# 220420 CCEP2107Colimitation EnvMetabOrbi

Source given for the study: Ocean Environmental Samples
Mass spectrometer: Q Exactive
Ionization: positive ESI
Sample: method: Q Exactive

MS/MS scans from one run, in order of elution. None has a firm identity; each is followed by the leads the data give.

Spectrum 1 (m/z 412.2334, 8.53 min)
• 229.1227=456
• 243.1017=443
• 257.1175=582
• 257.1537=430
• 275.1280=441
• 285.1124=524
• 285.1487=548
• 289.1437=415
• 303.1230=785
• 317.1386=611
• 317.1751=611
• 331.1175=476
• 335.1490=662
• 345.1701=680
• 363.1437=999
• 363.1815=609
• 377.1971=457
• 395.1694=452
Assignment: Neutral losses: H2O + NH3 to 377.1971. Fragment formulas: 345.1701 C20H25O5+, 335.1490 C18H23O6+, 317.1386 C18H21O5+. Ion C21H34NO7+, likely [M+NH4]+ of C21H30O7; structure open.

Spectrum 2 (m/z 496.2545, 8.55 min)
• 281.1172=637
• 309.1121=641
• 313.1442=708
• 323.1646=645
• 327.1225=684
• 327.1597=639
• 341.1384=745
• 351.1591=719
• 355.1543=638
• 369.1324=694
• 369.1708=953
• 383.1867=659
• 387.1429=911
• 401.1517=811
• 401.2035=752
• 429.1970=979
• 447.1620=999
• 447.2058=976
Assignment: The ion is C25H38NO9+. A better scan would help confirm this.

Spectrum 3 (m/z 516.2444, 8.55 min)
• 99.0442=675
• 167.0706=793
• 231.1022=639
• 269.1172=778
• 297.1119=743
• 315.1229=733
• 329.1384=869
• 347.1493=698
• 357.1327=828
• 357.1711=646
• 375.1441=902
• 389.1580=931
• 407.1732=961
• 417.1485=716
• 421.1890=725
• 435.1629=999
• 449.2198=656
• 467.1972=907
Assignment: Tentative composition C24H38NO11+. This ion alone may not settle the call.

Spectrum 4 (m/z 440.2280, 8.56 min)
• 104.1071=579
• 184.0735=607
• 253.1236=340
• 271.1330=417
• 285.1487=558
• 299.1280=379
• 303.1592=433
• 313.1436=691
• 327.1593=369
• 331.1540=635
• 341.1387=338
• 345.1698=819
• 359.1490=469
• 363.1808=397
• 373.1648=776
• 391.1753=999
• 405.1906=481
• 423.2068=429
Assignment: Neutral losses: H2O + NH3 to 405.1906. Fragments with one fitting formula: 104.1071 C5H14NO+.

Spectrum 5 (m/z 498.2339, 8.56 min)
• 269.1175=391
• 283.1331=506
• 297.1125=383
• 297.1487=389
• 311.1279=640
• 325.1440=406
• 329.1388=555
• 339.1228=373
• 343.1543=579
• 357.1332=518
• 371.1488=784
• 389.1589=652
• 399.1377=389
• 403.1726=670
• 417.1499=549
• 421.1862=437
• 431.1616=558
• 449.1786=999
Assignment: Main product ions: 421.1862 C22H29O8+, 389.1589 C21H25O7+, 371.1488 C21H23O6+. Ion C24H36NO10+, likely [M+NH4]+ of C24H32O10; structure open.

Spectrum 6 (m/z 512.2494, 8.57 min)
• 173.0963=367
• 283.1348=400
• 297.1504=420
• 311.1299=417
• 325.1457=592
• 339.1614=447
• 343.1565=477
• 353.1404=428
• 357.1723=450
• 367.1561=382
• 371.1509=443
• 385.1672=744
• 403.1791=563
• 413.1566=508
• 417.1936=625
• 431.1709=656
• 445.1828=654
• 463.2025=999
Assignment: The ion is C25H38NO10+. A better scan would help confirm this.

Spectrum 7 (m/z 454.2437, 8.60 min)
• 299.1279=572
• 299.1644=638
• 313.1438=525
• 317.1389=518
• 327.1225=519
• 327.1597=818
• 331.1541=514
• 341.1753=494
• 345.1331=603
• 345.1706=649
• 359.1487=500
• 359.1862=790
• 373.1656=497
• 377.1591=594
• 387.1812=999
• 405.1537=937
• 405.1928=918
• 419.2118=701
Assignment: Peaks explained: 387.1812 C22H27O6+, 327.1597 C20H23O4+. Ion C23H36NO8+, likely [M+NH4]+ of C23H32O8; structure open.

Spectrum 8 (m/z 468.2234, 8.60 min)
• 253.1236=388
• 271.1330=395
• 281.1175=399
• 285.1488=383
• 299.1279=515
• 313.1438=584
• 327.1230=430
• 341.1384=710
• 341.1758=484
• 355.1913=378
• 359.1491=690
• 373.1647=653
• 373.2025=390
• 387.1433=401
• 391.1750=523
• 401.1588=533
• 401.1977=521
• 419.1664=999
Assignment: Assigned ions: 401.1588 C22H25O7+, 391.1750 C21H27O7+, 373.1647 C21H25O6+, 359.1491 C20H23O6+, 341.1758 C21H25O4+, 341.1384 C20H21O5+. Ion C23H34NO9+, likely [M+NH4]+ of C23H30O9; structure open.
